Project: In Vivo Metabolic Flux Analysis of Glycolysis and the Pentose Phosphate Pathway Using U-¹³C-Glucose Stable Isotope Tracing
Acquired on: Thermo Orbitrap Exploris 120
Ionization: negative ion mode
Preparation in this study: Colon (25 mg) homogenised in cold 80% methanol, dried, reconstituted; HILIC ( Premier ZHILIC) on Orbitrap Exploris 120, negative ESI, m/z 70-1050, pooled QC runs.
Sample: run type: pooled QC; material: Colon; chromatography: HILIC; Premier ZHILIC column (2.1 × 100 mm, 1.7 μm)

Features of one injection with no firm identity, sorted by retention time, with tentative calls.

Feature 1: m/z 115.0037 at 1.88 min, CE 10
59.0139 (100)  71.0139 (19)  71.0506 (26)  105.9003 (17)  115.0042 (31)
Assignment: Likely formula C4H4O4 ([M-H]-, ion C4H3O4-). The spectrum may be mixed.
Peaks: 115.0042 = C4H3O4- precursor | 71.0139 = C3H3O2- (loss of CO2) | 59.0139 = C2H3O2- (loss of C2O2)
Chance of each structure for C4H4O4 [M-H]-: 0.07 4-hydroxyoxolane-2,3-dione, O=C1OCC(O)C1=O (in silico) | 0.06 3-hydroxyoxolane-2,5-dione, O=C1CC(O)C(=O)O1 | 0.87 something else

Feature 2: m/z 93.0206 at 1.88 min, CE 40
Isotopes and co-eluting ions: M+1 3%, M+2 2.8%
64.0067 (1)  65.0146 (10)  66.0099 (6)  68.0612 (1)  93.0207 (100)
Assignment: Likely formula C3H2N4 ([M-H]-, ion C3HN4-).

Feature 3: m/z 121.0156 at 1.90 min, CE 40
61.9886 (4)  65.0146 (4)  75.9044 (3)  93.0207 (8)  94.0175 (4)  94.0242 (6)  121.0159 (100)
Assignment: Ion formula probably C4HN4O-. The spectrum may be mixed.

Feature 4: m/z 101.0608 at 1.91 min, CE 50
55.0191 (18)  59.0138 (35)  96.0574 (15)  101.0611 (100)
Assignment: Likely formula C5H10O2 ([M-H]-, ion C5H9O2-). The spectrum may be mixed.
Peaks: 101.0611 = C5H9O2- precursor | 59.0138 = C2H3O2- (loss of C3H6) | 55.0191 = C3H3O- (loss of C2H6O)
Chance of each structure for C5H10O2 [M-H]-: 0.35 Propyl acetate, CCCOC(C)=O | 0.08 2-methylcyclobutane-1,1-diol, CC1CCC1(O)O | 0.03 Methyl isobutyrate, COC(=O)C(C)C | 0.54 something else

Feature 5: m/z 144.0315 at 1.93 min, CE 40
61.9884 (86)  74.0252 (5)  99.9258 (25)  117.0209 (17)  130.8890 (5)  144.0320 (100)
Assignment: Ion formula probably C6H2N5-. The spectrum may be mixed.

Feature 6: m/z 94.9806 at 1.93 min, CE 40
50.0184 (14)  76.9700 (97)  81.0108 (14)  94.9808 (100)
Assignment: Ion formula probably CH3O3S-. May be an in-source fragment.
Peaks: 94.9808 = CH3O3S- precursor | 76.9700 = CHO2S- (loss of H2O)

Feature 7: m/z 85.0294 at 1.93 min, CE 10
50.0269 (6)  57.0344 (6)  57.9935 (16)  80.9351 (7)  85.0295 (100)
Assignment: Likely formula C4H6O2 ([M-H]-, ion C4H5O2-). The spectrum may be mixed.

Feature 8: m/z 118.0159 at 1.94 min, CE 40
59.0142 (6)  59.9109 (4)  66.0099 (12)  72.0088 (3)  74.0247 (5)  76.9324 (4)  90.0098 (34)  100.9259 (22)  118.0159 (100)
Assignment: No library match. No confident formula. Low-mass fragments fit 74.0247 C2H4NO2-, 72.0088 C2H2NO2-, 59.0142 C2H3O2-. The spectrum may be mixed.

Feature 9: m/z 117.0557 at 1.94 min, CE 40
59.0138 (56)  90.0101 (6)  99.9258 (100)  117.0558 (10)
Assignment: Composition C5H9O3-; not identified further. The spectrum may be mixed.

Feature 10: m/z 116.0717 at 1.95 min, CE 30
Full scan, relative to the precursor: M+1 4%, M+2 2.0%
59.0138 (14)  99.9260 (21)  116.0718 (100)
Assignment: Composition C5H10NO2-; not identified further. This scan alone may not settle the call.

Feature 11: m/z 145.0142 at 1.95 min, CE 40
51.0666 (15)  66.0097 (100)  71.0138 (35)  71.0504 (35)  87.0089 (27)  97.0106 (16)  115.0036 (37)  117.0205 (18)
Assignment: Composition C5H5O5-; not identified further. The spectrum may be mixed.

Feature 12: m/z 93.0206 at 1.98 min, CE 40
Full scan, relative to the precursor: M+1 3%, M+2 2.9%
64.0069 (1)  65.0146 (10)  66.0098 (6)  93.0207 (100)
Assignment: Likely formula C3H2N4 ([M-H]-, ion C3HN4-).

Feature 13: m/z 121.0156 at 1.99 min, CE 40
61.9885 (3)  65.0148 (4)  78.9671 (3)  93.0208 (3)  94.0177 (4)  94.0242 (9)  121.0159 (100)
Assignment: Ion formula probably C4HN4O-. The spectrum may be mixed.

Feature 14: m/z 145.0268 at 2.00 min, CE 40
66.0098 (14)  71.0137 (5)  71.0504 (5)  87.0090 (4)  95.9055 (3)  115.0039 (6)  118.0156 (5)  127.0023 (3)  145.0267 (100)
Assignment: Ion formula probably C5HN6-. This scan alone may not settle the call. The spectrum may be mixed.

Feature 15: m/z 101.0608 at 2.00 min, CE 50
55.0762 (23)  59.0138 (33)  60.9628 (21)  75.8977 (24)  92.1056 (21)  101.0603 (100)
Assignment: Likely formula C5H10O2 ([M-H]-, ion C5H9O2-). The spectrum may be mixed.

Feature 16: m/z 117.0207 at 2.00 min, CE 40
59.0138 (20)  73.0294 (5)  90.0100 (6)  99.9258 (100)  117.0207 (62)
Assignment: Reads as inorganic or metal-containing ion. The spectrum may be mixed.

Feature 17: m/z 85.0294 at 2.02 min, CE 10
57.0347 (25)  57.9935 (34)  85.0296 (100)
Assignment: Likely formula C4H6O2 ([M-H]-, ion C4H5O2-). The spectrum may be mixed.

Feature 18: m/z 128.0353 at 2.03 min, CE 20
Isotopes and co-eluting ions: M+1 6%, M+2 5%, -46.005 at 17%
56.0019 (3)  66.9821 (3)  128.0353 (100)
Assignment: Composition C5H6NO3-; not identified further. This scan alone may not settle the call.

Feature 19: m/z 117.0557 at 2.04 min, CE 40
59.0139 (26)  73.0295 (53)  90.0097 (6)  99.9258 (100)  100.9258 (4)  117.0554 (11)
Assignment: Composition C5H9O3-; not identified further. This scan alone may not settle the call. The spectrum may be mixed.
